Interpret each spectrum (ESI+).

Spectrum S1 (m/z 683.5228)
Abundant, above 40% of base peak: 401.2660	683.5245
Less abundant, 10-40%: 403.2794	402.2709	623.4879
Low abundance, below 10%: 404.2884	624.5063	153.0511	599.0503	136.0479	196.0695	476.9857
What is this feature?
C41H72NaO6+; most likely C41H72O6 as [M+Na]+. No structure assigned. This scan alone may not settle the call. Observed at 16.9 min.
Fragment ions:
  683.5245: C41H72NaO6+ (precursor)
  403.2794: C23H40NaO4+
  401.2660: C23H38NaO4+
  153.0511: C6H10NaO3+

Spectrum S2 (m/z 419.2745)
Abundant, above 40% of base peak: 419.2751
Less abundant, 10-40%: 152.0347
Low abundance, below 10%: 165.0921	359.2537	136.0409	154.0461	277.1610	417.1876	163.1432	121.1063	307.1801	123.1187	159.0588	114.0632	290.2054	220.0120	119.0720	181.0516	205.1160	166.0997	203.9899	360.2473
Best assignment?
Mass differences fit C2H4O2 to 359.2537. By mass alone: 163.1432 C7H19N2O2+. No confident formula. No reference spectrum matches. Observed at 11.0 min.

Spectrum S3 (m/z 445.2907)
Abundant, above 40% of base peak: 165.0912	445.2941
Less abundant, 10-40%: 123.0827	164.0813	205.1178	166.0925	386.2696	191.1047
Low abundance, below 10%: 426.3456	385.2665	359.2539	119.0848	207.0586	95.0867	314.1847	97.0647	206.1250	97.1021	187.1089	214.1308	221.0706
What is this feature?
Tentative composition C25H42NaO5+. This scan alone may not settle the call. Observed at 12.4 min.
Fragment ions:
  445.2941: C25H42NaO5+ (precursor)
  359.2539: C21H36NaO3+ (C4H6O2 lost)
  191.1047: C10H16NaO2+
  187.1089: C11H16NaO+
  165.0912: C10H13O2+
  119.0848: C9H11+
  97.0647: C6H9O+

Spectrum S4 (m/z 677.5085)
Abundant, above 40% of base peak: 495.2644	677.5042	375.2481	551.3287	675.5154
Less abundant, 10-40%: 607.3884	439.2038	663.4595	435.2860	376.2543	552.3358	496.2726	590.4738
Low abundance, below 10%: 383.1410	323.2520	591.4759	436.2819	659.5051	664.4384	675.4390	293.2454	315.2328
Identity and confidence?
Tentative composition C37H70N2NaO7+. This ion alone may not settle the call. Much of the strong signal is not assigned to this ion. Observed at 15.3 min.

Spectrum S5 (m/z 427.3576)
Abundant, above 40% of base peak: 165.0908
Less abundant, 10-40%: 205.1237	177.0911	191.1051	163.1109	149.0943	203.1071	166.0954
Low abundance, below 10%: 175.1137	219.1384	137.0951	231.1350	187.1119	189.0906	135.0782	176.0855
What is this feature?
Tentative composition C29H47O2+. This scan alone may not settle the call. Observed at 11.7 min.
Chance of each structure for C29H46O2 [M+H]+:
  CC(C)=CCCC(C)=CCCC(C)CCCC1(C)CCc2c(C)c(O)c(C)c(C)c2O1 0.12
  CC(C)=CCCC(C)CCCC(C)=CCCC1(C)CCc2c(C)c(O)c(C)c(C)c2O1 (in silico) 0.03
  Cc1c(C)c2c(c(C)c1O)CCC(C)(CCCC(C)CC=CC(C)C=CCC(C)C)O2 0.03
  other 0.82
Fragment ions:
  219.1384: C14H19O2+
  203.1071: C13H15O2+
  189.0906: C12H13O2+
  187.1119: C13H15O+
  177.0911: C11H13O2+
  165.0908: C10H13O2+
  163.1109: C11H15O+
  137.0951: C9H13O+

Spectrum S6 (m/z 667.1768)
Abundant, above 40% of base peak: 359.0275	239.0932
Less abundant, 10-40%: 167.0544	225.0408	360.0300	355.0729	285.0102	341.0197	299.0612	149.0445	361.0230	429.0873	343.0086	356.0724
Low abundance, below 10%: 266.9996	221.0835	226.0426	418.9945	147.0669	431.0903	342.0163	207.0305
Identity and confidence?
Reads as siloxane background ion. Observed at 14.7 min.

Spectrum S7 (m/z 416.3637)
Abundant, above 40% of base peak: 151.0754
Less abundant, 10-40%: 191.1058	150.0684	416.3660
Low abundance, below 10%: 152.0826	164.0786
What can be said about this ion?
By mass alone: 151.0754 C9H11O2+. Formula candidates: C24H51NO2P+, score 0.16. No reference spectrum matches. Observed at 15.8 min.

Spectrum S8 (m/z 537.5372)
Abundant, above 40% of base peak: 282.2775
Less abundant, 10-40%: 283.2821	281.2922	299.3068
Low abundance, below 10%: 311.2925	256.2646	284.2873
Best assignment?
[M+H]+ of C34H68N2O2; a weak lead is N-[2-(hexadecanoylamino)ethyl]hexadecanamide, CCCCCCCCCCCCCCCC(=O)NCCNC(=O)CCCCCCCCCCCCCCC or something close to it. Class: Fatty Acyls. Observed at 14.4 min.
Chance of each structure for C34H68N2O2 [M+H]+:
  N-[2-(hexadecanoylamino)ethyl]hexadecanamide, CCCCCCCCCCCCCCCC(=O)NCCNC(=O)CCCCCCCCCCCCCCC 0.41
  other 0.59
Fragment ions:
  311.2925: C20H39O2+
  282.2775: C18H36NO+

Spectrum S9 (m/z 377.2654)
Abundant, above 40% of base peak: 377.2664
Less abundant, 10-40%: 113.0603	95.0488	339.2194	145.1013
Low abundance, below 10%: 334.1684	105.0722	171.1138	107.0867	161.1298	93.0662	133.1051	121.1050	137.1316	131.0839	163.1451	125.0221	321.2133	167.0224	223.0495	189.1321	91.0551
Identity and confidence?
Tentative composition C21H38NaO4+. Observed at 10.9 min.

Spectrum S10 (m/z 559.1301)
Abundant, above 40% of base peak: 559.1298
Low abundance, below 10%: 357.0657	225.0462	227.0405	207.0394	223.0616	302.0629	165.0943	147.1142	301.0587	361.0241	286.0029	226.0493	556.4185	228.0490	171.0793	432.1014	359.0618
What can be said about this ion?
Reads as siloxane background ion. This scan alone may not settle the call. Observed at 12.1 min.

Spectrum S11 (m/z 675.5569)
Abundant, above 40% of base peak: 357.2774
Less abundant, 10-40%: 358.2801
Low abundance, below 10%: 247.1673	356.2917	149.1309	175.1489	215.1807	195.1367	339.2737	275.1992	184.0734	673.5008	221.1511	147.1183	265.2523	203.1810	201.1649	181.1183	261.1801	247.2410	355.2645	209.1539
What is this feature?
C42H75O6+; most likely C42H74O6 as [M+H]+. No structure assigned. Class: Steroids and steroid derivatives. This scan alone may not settle the call. Observed at 15.0 min.
Chance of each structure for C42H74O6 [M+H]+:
  CCCCCCC(O)CCCCCCCCCCC(=O)OC1CCC2(C)C(CCC3C2CC(O)C2(C)C(C(C)CCC(=O)O)CCC32)C1 (in silico) 0.07
  CCCCCCC(O)CCCCCCCCCCC(=O)OC1CCC2(C)C(C1)CC(O)C1C2CCC2(C)C(C(C)CCC(=O)O)CCC12 (in silico) 0.05
  other 0.88
Fragment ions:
  357.2774: C24H37O2+
  275.1992: C18H27O2+
  265.2523: C18H33O+
  247.2410: C18H31+
  209.1539: C13H21O2+
  195.1367: C12H19O2+

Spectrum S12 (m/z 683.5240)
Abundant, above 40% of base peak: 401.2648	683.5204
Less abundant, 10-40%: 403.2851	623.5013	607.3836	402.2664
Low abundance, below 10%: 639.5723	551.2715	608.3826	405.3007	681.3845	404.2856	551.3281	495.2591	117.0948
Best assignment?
Tentative composition C41H72NaO6+. This scan alone may not settle the call. Observed at 16.9 min.
Fragment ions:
  683.5204: C41H72NaO6+ (precursor)
  405.3007: C25H41O4+
  403.2851: C25H39O4+
  401.2648: C23H38NaO4+

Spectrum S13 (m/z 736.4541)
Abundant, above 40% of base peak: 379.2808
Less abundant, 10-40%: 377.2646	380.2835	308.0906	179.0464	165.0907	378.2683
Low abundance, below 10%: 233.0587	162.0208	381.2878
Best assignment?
Tentative composition C39H66N3O8S+. Observed at 10.7 min.
Fragment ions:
  379.2808: C18H39N2O6+
  377.2646: C18H37N2O6+
  165.0907: C10H13O2+

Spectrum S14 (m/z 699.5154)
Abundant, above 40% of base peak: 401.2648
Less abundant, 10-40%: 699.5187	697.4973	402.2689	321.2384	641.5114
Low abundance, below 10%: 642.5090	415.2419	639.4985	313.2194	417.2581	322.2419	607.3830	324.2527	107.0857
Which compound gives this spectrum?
Tentative composition C41H72NaO7+. This scan alone may not settle the call. Observed at 15.5 min.
Fragment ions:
  699.5187: C41H72NaO7+ (precursor)
  639.4985: C41H67O5+ (H5NaO2 lost)
  401.2648: C23H38NaO4+
  321.2384: C18H34NaO3+
  107.0857: C8H11+

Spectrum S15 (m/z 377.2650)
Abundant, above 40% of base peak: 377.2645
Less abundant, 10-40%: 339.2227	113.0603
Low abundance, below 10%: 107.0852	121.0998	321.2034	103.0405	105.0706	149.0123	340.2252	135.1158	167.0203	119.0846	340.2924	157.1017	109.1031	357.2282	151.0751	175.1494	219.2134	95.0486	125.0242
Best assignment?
Mass differences fit C4H8 to 321.2034. By mass alone: 135.1158 C10H15+, 119.0846 C9H11+, 107.0852 C8H11+. No confident formula. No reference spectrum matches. Observed at 10.9 min.

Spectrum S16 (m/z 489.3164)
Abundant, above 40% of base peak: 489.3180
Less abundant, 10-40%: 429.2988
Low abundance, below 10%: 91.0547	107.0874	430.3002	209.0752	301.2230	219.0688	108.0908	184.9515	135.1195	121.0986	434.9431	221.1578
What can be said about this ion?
C27H46NaO6+; most likely C27H46O6 as [M+Na]+. No structure assigned. Class: Prenol lipids. Observed at 13.3 min.
Fragment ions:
  489.3180: C27H46NaO6+ (precursor)
  429.2988: C27H41O4+ (H5NaO2 lost)
  91.0547: C7H7+

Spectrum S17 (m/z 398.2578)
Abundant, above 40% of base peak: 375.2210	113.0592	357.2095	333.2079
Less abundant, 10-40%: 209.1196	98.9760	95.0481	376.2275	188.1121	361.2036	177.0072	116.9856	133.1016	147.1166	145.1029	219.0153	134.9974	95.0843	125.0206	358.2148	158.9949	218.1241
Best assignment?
By mass alone: 147.1166 C11H15+, 133.1016 C10H13+. No confident formula. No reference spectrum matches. Observed at 10.6 min.

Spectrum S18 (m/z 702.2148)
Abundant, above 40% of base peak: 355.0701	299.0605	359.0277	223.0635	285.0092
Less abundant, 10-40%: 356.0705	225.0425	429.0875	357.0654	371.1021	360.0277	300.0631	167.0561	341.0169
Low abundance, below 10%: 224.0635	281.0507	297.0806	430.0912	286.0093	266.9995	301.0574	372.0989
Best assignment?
Reads as siloxane background ion. Observed at 14.7 min.

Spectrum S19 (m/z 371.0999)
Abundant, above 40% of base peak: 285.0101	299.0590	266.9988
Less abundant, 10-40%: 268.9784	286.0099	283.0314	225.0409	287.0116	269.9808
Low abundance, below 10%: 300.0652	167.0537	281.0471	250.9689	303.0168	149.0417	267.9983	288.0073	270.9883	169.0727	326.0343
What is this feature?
Reads as siloxane background ion. Observed at 12.1 min.

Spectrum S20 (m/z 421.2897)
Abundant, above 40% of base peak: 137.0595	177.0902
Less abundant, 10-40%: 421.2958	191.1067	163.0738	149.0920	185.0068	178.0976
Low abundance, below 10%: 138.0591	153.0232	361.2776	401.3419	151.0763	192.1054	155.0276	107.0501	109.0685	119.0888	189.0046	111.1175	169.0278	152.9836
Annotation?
By mass alone: 149.0920 C5H13N2O3+. Formula candidates: C20H41N2O7+, score 0.13. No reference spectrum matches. Observed at 12.1 min.

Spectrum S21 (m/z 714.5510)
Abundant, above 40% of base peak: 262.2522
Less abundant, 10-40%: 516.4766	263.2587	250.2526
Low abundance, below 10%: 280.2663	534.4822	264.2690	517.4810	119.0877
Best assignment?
Tentatively the lipid HexCer 34:2;O3 (C40H75NO9, [M+H]+). This scan alone may not settle the call. Observed at 13.4 min.
Fragment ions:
  516.4766: C34H62NO2+ (C6H14O7 lost)
  264.2690: C18H34N+
  262.2522: C18H32N+
  250.2526: C17H32N+

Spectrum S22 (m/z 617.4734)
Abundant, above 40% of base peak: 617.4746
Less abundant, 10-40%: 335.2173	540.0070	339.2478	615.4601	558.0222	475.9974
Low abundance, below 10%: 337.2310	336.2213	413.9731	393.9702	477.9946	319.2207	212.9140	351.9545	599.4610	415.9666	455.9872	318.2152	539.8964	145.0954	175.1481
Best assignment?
Tentative composition C36H66NaO6+. Observed at 13.7 min.

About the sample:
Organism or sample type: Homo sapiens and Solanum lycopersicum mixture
Instrument: maXis
Preparation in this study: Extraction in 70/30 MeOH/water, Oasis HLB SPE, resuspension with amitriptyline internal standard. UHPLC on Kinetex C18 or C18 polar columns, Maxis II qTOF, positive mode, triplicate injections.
Serum percent: 0
Extract: 70/30 methanol/water, SPE Oasis HLB
Material: mixture of human serum (NIST SRM 1950), human fecal extracts and tomato seedling extract
Title: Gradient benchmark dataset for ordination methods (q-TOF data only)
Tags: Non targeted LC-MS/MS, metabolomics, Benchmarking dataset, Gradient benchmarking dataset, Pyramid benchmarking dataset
